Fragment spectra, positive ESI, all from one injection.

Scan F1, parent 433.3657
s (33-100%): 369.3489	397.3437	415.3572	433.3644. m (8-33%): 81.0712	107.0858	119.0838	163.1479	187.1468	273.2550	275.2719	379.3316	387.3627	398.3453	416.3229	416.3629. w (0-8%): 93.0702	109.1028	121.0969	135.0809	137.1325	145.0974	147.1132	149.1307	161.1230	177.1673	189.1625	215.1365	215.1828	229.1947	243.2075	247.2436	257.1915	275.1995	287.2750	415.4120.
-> Losses from the precursor: 2 H2O to 397.3437, 3 H2O to 379.3316, CH2O2 + H2O to 369.3489. Retention 12.8 min.

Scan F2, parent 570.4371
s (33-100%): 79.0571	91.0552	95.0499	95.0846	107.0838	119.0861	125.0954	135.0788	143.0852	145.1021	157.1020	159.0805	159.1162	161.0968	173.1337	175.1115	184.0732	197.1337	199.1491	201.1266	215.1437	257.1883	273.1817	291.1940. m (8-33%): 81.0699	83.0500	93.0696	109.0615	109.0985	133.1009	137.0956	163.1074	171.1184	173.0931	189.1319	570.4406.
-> Fragments with one fitting formula: 159.1162 C12H15+, 143.0852 C11H11+, 137.0956 C9H13O+, 133.1009 C10H13+, 125.0954 C8H13O+, 95.0846 C7H11+, 93.0696 C7H9+, 81.0699 C6H9+. Retention 12.9 min.

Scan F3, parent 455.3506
s (33-100%): 177.1630 [C13H21+]	391.3353	409.3441 [C29H45O+ (loss of CH2O2)]	455.3469 [C30H47O3+ precursor]. m (8-33%): 109.1026	127.1115 [C8H15O+]	145.1014	147.1199	149.1314 [C11H17+]	163.1474 [C12H19+]	173.1340	175.1478 [C13H19+]	187.1469 [C14H19+]	189.1624 [C14H21+]	199.1456	201.1621 [C15H21+]	203.1793	211.1464 [C16H19+]	213.1597	215.1785 [C16H23+]	283.2394 [C21H31+]	392.3372	410.3557	423.3549	437.3404 [C30H45O2+ (loss of H2O)]. w (0-8%): 125.0946 [C8H13O+]	135.1166 [C10H15+]	161.1346	188.1483	191.1815	217.1926	227.1823	229.1936 [C17H25+]	253.1882	297.2561 [C22H33+]	439.3527.
-> Ion formula C30H47O3+; adduct and structure open. Likely class: Prenol lipids. Estimated probability 1.00. Retention 12.8 min.
Candidates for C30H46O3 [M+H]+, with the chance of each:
- 0.45 Betulonic acid, C=C(C)C1CCC2(C(=O)O)CCC3(C)C(CCC4C5(C)CCC(=O)C(C)(C)C5CCC43C)C12
- 0.18 oleanonic acid, CC1(C)CCC2(C(=O)O)CCC3(C)C(=CCC4C5(C)CCC(=O)C(C)(C)C5CCC43C)C2C1
- 0.04 CC1(C)CCC23CCC4(C)C(CCC5C6(C)CCC(=O)C(C)(C)C6CCC54C)C2C1OC3=O
- 0.33 not listed

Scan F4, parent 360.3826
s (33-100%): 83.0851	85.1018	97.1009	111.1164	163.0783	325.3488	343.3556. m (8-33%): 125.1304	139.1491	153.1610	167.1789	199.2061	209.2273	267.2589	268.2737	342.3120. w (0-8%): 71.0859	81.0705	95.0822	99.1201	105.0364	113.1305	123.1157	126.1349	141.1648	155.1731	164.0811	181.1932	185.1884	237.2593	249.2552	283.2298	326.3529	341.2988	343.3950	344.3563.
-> Losses from the precursor: NH3 to 343.3556. Fragments with one fitting formula: 123.1157 C9H15+, 111.1164 C8H15+, 97.1009 C7H13+, 83.0851 C6H11+. Retention 12.8 min.

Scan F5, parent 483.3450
s (33-100%): 465.3341 [C31H45O3+ (loss of H2O)]	483.3447 [C31H47O4+ precursor]. m (8-33%): 165.1271 [C11H17O+]	466.3344. w (0-8%): 95.0854 [C7H11+]	97.1039	109.0661	109.1026	121.1003	123.1131	137.1282	147.1184	149.0974	163.1101	167.1068	175.1519	177.1254	187.1466	189.1282	191.1030	203.1424	205.1904	207.1410	221.1537	245.2251 [C18H29+]	273.2168	291.2361	315.2317	317.2489	318.2451	319.2298	343.2345	344.2309	437.3396	465.3976	465.4106.
-> Ion formula probably C31H47O4+. Estimated probability 0.57. Retention 12.6 min.

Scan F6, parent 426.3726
s (33-100%): 177.1622 [C13H21+]	391.3356	409.3455 [C29H45O+ (loss of NH3)]. m (8-33%): 109.1000 [C8H13+]	127.1120	175.1455	187.1449	189.1626 [C14H21+]	195.1746	201.1616 [C15H21+]	203.1786 [C15H23+]	217.1925	297.2564 [C22H33+]	392.3350	410.3466. w (0-8%): 95.0873	107.0830	121.0999	123.1167	133.0990	135.1174	137.1299	147.1169	149.1325	151.1464	161.1337	163.1479 [C12H19+]	191.1783 [C14H23+]	213.1656	215.1795	229.1961	233.1902	241.1934 [C18H25+]	267.2097	281.2267	283.2437.
-> Ion formula probably C29H48NO+. Estimated probability 0.84. Retention 12.9 min.

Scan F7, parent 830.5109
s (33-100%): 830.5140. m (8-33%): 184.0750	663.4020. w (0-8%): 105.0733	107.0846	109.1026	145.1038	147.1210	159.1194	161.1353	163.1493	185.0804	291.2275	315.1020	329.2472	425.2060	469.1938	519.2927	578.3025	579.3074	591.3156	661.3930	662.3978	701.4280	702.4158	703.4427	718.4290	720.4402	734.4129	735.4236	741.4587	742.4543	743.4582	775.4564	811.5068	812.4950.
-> Losses from the precursor: H2O to 812.4950. Fragments with one fitting formula: 107.0846 C8H11+. Retention 12.5 min.

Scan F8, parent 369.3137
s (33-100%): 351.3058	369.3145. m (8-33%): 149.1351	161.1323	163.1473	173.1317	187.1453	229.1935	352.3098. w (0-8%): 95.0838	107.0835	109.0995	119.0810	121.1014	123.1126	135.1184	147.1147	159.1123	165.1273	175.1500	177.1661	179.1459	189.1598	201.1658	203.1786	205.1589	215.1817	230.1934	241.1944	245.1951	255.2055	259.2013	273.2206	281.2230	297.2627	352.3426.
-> Fragments with one fitting formula: 173.1317 C13H17+, 163.1473 C12H19+, 119.0810 C4H11N2O2+. Retention 12.6 min.

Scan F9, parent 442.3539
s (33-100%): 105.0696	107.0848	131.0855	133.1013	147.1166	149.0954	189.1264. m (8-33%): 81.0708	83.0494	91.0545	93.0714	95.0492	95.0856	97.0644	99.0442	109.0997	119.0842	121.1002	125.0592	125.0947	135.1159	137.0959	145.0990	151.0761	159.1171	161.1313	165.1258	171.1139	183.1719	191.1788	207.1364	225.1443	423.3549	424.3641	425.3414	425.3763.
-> Fragments with one fitting formula: 149.0954 C10H13O+, 137.0959 C9H13O+, 135.1159 C10H15+, 125.0592 C7H9O2+, 119.0842 C9H11+, 107.0848 C8H11+, 105.0696 C8H9+, 97.0644 C6H9O+, 95.0856 C7H11+, 95.0492 C6H7O+. Retention 12.9 min.

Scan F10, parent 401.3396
s (33-100%): 149.1304	161.1324	175.1469 [C13H19+]	191.1787 [C14H23+]	365.3190 [C27H41+ (loss of 2 H2O)]	383.3298 [C27H43O+ (loss of H2O)]	401.3390 [C27H45O2+ precursor]. m (8-33%): 95.0846 [C7H11+]	107.0867	109.1007 [C8H13+]	119.0855 [C9H11+]	121.1004	123.1144	135.1157 [C10H15+]	137.1297	147.1144	159.1147	163.1462 [C12H19+]	177.1630 [C13H21+]	179.1422 [C12H19O+]	189.1638	192.1846	193.1571 [C13H21O+]	203.1809	229.1944 [C17H25+]	327.3070	345.3149	384.3329. w (0-8%): 145.0977	151.1502	161.0430	173.1277	207.1693	259.2040 [C18H27O+]	299.2645	385.3105.
-> Likely formula C27H44O2 ([M+H]+, ion C27H45O2+). Estimated probability 0.79. Retention 12.7 min.
Candidates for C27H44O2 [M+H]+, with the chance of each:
- 0.10 CC1(C)C(O)CCC2(C)C1CCC1(C)C2CCC2C1(C)CCC1(C)CCC3OC321
- 0.09 CC12CCC(=O)C1C1CCC3C4(C)CCC(O)C(C)(C)C4CCC3(C)C1(C)CC2
- 0.81 not listed

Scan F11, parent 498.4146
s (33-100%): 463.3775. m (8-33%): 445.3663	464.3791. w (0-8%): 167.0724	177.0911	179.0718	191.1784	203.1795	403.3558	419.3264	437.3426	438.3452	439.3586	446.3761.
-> Likely formula C29H52O5 ([M+NH4]+, ion C29H56NO5+). Retention 12.7 min.

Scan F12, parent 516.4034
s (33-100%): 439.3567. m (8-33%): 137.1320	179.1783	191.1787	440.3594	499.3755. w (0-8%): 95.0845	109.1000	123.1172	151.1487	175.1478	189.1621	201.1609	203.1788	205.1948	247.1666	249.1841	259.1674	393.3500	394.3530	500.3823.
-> Likely formula C32H50O4 ([M+NH4]+, ion C32H54NO4+). Retention 12.5 min.

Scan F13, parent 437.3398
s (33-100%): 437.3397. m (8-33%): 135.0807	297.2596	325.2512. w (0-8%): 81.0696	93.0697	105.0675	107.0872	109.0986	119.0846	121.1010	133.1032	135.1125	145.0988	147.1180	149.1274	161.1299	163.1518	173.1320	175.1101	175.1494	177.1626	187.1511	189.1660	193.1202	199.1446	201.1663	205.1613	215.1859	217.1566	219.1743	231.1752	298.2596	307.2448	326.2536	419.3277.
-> Ion formula C30H45O2+; adduct and structure open. This ion alone may not settle the call. Retention 12.8 min.

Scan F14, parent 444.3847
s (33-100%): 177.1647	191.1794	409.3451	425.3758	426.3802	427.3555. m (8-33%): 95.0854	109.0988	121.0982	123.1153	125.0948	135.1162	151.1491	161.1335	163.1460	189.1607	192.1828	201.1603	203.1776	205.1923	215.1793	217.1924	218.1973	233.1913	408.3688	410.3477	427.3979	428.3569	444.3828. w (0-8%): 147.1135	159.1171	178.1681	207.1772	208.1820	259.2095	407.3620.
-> Ion formula probably C29H50NO2+. The call may need more than this one scan. Retention 12.6 min.

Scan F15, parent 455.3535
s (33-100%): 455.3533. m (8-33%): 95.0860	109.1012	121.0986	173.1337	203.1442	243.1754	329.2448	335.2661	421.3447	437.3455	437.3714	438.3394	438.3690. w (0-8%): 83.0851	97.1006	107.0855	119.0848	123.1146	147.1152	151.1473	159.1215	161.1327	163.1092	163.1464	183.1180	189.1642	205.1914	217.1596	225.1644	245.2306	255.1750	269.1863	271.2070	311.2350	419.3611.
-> Fragments with one fitting formula: 163.1464 C12H19+, 151.1473 C11H19+, 147.1152 C11H15+, 119.0848 C9H11+, 109.1012 C8H13+, 107.0855 C8H11+, 97.1006 C7H13+, 83.0851 C6H11+. Retention 12.4 min.

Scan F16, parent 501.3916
s (33-100%): 501.3925 [C32H53O4+ precursor]. m (8-33%): 423.3603 [C30H47O+ (loss of C2H6O3)]. w (0-8%): 81.0708	109.0997 [C8H13+]	125.0959 [C8H13O+]	133.1010 [C10H13+]	137.1344	143.1054 [C8H15O2+]	150.1288	151.1413	159.1151 [C12H15+]	161.1341	175.1483	177.1634 [C13H21+]	189.1607	191.1774 [C14H23+]	203.1784 [C15H23+]	217.1902	219.1714	229.1451	231.1791	249.1773	365.3197	405.3686 [C27H49O2+ (loss of C5H4O2)]	413.3864	423.4030	424.3867	440.3558	441.3705 [C30H49O2+ (loss of C2H4O2)]	441.4166	442.3747	442.4031	465.3795	466.3918	483.3938	485.3706.
-> Ion formula C32H53O4+; adduct and structure open. This scan alone may not settle the call. Estimated probability 0.91. Retention 12.7 min.

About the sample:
Organism or sample type: Euphorbia acanthothamnos
MS platform: maXis
Preparation in this study: Frozen whole plants ground, extracted with ethyl acetate then acetonitrile under sonication, redissolved at 10 mg/ml in methanol/acetonitrile 3:7 with ammonium formate; qTOF maXis II, ESI positive, reverse phase C18.
Sample metadata: method: LC-MS/MS reverse phase C18, ESI positive, qTOF maXis II; setting: botanical garden greenhouse; material: whole plant, pooled specimens; extract: ethyl acetate then acetonitrile
Project: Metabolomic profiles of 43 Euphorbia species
